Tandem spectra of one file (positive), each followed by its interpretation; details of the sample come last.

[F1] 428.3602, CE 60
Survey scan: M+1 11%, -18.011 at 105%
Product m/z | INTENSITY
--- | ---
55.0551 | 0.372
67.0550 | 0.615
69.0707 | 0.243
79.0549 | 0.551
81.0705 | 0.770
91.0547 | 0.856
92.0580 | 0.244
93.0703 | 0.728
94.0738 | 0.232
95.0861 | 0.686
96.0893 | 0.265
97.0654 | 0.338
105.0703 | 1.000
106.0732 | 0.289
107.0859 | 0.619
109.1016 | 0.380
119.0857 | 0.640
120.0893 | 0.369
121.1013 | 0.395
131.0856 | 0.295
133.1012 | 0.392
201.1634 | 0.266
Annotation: Ion formula C29H47O2+; adduct and structure open. The selected precursor is its M+1 isotope peak. It comes off at 8.2 min.

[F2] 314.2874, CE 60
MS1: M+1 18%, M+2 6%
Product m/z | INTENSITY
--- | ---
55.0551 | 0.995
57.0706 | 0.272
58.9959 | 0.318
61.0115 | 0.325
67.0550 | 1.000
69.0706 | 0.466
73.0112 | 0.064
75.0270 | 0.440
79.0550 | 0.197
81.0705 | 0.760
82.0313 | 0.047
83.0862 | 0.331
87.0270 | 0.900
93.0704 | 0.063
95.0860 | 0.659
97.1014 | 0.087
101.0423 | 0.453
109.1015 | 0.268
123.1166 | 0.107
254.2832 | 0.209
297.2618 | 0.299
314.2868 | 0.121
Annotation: Precursor loses NH3 to 297.2618. Small ions: 109.1015 C8H13+, 97.1014 C7H13+, 95.0860 C7H11+, 93.0704 C7H9+, 83.0862 C6H11+, 81.0705 C6H9+, 79.0550 C6H7+, 69.0706 C5H9+. It comes off at 8.5 min.

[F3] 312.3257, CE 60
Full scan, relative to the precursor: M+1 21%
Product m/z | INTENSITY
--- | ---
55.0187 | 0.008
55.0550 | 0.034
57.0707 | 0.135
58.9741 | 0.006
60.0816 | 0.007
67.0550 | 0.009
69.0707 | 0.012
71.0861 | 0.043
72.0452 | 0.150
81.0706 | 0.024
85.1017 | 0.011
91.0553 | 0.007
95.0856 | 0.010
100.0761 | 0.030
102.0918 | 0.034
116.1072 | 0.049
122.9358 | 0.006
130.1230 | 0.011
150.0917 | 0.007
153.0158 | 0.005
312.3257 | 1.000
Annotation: Ion C20H42NO+, likely [M+H]+ of C20H41NO; structure open. Class: Fatty Acyls. It comes off at 8.8 min.
Annotated peaks: 312.3257 C20H42NO+ (precursor) | 130.1230 C7H16NO+ | 116.1072 C6H14NO+ | 102.0918 C5H12NO+ | 100.0761 C5H10NO+ | 95.0856 C7H11+ | 85.1017 C6H13+ | 81.0706 C6H9+ | 72.0452 C3H6NO+ | 71.0861 C5H11+ | 69.0707 C5H9+ | 67.0550 C5H7+ | 60.0816 C3H10N+ | 57.0707 C4H9+ | 55.0550 C4H7+ | 55.0187 C3H3O+
Possible structures for C20H41NO [M+H]+ (probability): N,N-dimethyloctadecanamide, CCCCCCCCCCCCCCCCCC(=O)N(C)C: 0.30 | not listed: 0.70

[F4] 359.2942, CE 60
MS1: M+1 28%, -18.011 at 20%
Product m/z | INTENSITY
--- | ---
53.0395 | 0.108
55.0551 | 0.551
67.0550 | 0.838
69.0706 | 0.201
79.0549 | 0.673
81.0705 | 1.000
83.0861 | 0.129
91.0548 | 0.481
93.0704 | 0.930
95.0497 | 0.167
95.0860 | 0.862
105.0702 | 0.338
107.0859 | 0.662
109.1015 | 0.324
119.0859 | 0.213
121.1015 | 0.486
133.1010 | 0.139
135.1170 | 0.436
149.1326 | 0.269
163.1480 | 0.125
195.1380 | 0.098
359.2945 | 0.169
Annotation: A weak lead: FA 22:4;O ethyl ester, C24H40O3, [M+H-H2O]+. It comes off at 9.0 min.
Annotated peaks: 359.2945 C24H39O2+ (precursor) | 195.1380 C12H19O2+ | 163.1480 C12H19+ | 149.1326 C11H17+ | 135.1170 C10H15+ | 133.1010 C10H13+ | 121.1015 C9H13+ | 119.0859 C9H11+ | 109.1015 C8H13+ | 107.0859 C8H11+ | 105.0702 C8H9+ | 95.0860 C7H11+ | 95.0497 C6H7O+ | 93.0704 C7H9+ | 91.0548 C7H7+ | 83.0861 C6H11+ | 81.0705 C6H9+ | 79.0549 C6H7+ | 69.0706 C5H9+ | 67.0550 C5H7+ | 55.0551 C4H7+ | 53.0395 C4H5+

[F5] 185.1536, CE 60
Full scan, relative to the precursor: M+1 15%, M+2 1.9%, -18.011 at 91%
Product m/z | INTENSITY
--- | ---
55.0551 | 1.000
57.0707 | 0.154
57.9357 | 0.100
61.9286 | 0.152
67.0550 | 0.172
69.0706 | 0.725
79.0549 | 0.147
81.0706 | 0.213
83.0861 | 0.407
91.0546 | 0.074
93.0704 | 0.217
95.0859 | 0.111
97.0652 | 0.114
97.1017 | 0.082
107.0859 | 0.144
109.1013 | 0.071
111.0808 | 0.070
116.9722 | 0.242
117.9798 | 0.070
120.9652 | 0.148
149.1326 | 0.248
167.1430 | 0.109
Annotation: Ion C11H21O2+, likely [M+H]+ of C11H20O2; structure open. It comes off at 9.3 min.
Annotated peaks: 167.1430 C11H19O+ | 149.1326 C11H17+ | 111.0808 C7H11O+ | 109.1013 C8H13+ | 107.0859 C8H11+ | 97.1017 C7H13+ | 97.0652 C6H9O+ | 95.0859 C7H11+ | 93.0704 C7H9+ | 91.0546 C7H7+ | 83.0861 C6H11+ | 81.0706 C6H9+ | 79.0549 C6H7+ | 69.0706 C5H9+ | 67.0550 C5H7+ | 57.0707 C4H9+ | 55.0551 C4H7+

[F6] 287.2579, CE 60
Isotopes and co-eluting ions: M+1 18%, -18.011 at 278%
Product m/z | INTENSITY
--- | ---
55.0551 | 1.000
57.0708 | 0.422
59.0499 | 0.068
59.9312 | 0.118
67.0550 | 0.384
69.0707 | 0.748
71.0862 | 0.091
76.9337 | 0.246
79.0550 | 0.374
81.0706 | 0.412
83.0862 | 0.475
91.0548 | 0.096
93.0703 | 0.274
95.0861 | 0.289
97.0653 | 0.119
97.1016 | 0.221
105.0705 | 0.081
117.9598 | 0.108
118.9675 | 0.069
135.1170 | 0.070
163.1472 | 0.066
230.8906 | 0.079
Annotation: Tentative composition C17H35O3+. This ion alone may not settle the call. It comes off at 9.9 min.
Annotated peaks: 135.1170 C10H15+ | 105.0705 C8H9+ | 97.1016 C7H13+ | 97.0653 C6H9O+ | 95.0861 C7H11+ | 93.0703 C7H9+ | 91.0548 C7H7+ | 83.0862 C6H11+ | 81.0706 C6H9+ | 79.0550 C6H7+ | 71.0862 C5H11+ | 69.0707 C5H9+ | 67.0550 C5H7+ | 59.0499 C3H7O+ | 57.0708 C4H9+ | 55.0551 C4H7+

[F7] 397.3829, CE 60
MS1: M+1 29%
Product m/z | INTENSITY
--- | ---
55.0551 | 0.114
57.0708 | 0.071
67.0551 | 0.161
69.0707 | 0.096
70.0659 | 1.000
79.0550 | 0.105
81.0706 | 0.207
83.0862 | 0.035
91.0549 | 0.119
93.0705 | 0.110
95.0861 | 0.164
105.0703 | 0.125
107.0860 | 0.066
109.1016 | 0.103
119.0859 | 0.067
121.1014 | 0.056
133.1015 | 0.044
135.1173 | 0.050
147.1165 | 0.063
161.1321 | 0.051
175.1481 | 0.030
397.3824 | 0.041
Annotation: Small ions: 121.1014 C9H13+, 119.0859 C9H11+, 109.1016 C8H13+, 107.0860 C8H11+, 105.0703 C8H9+, 95.0861 C7H11+, 93.0705 C7H9+, 91.0549 C7H7+, 81.0706 C6H9+, 79.0550 C6H7+. It comes off at 10.1 min.

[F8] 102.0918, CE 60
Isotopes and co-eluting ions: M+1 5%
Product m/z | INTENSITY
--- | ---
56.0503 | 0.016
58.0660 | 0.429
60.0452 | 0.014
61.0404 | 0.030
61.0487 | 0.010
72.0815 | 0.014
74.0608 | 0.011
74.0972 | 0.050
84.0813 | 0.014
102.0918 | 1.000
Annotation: Precursor loses CO to 74.0972. Small ions: 74.0972 C4H12N+. It comes off at 10.4 min.

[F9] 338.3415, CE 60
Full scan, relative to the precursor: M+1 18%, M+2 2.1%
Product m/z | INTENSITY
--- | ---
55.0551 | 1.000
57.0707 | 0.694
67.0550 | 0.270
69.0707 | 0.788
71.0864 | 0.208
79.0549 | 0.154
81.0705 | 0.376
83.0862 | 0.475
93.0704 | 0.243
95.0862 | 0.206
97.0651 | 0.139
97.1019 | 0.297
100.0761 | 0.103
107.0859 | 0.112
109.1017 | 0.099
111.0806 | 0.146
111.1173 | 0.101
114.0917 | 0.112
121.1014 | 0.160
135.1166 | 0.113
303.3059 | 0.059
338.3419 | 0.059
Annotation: Probably FA 22:1 amide, C22H43NO, as [M+H]+. It comes off at 10.7 min.
Annotated peaks: 338.3419 C22H44NO+ (precursor) | 303.3059 C22H39+ | 135.1166 C10H15+ | 121.1014 C9H13+ | 114.0917 C6H12NO+ | 111.1173 C8H15+ | 111.0806 C7H11O+ | 109.1017 C8H13+ | 107.0859 C8H11+ | 100.0761 C5H10NO+ | 97.1019 C7H13+ | 97.0651 C6H9O+ | 95.0862 C7H11+ | 93.0704 C7H9+ | 83.0862 C6H11+ | 81.0705 C6H9+ | 79.0549 C6H7+ | 71.0864 C5H11+ | 69.0707 C5H9+ | 67.0550 C5H7+ | 57.0707 C4H9+ | 55.0551 C4H7+

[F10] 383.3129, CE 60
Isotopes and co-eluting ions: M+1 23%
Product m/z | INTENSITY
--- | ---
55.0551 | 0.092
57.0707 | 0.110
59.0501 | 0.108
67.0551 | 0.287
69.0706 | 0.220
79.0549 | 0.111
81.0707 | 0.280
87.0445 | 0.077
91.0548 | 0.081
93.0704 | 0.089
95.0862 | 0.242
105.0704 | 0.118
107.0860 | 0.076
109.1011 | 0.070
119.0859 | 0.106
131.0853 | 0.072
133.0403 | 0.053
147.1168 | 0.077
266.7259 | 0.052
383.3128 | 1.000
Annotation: Small ions: 119.0859 C9H11+, 107.0860 C8H11+, 105.0704 C8H9+, 95.0862 C7H11+, 93.0704 C7H9+, 91.0548 C7H7+, 87.0445 C4H7O2+, 81.0707 C6H9+, 79.0549 C6H7+, 69.0706 C5H9+. Possible markers: 91.0548 (benzyl or tropylium). It comes off at 11.1 min.

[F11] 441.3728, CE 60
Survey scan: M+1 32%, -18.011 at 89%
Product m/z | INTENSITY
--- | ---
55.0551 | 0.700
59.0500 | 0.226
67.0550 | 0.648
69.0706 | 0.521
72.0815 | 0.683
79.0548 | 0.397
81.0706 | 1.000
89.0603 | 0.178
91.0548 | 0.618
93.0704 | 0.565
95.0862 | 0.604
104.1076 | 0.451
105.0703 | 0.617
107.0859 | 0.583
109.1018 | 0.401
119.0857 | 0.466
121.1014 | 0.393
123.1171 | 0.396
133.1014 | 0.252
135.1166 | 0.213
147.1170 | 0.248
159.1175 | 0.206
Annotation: Ion C30H49O2+, likely [M+H]+ of C30H48O2; structure open. Class: Prenol lipids. It comes off at 11.5 min.
Annotated peaks: 159.1175 C12H15+ | 147.1170 C11H15+ | 135.1166 C10H15+ | 133.1014 C10H13+ | 123.1171 C9H15+ | 121.1014 C9H13+ | 119.0857 C9H11+ | 109.1018 C8H13+ | 107.0859 C8H11+ | 105.0703 C8H9+ | 95.0862 C7H11+ | 93.0704 C7H9+ | 91.0548 C7H7+ | 81.0706 C6H9+ | 79.0548 C6H7+ | 69.0706 C5H9+ | 67.0550 C5H7+ | 59.0500 C3H7O+ | 55.0551 C4H7+
Possible structures for C30H48O2 [M+H]+ (probability): Soyaspongenol C, CC1(C)C=CC2(C)CCC3(C)C(=CCC4C5(C)CCC(O)C(C)(CO)C5CCC43C)C2C1: 0.08 | betulone, C=C(C)C1CCC2(CO)CCC3(C)C(CCC4C5(C)CCC(=O)C(C)(C)C5CCC43C)C12: 0.08 | allobetulone, CC1(C)CCC23CCC4(C)C(CCC5C6(C)CCC(=O)C(C)(C)C6CCC54C)C2C1OC3: 0.06 | not listed: 0.78

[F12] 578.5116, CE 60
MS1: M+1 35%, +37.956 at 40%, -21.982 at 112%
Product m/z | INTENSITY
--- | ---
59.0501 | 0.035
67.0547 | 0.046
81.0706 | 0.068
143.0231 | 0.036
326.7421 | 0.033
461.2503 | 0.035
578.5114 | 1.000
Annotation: A weak lead: Cer 34:0;O3, C34H69NO4, [M+Na]+. This ion alone may not settle the call. It comes off at 12.2 min.
Annotated peaks: 578.5114 C34H69NNaO4+ (precursor) | 81.0706 C6H9+ | 67.0547 C5H7+ | 59.0501 C3H7O+

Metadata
Sample origin: Rattus norvegicus
Instrument: Thermo Q Exactive Orbitrap
Preparation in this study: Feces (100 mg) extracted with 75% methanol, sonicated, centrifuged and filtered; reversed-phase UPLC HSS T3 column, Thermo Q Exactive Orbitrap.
Sample metadata: time: 2 weeks; material: feces; health: CCl4-induced liver fibrosis; dose: 0.315 g/kg body weight; treatment: Rhododendron molle extract
Data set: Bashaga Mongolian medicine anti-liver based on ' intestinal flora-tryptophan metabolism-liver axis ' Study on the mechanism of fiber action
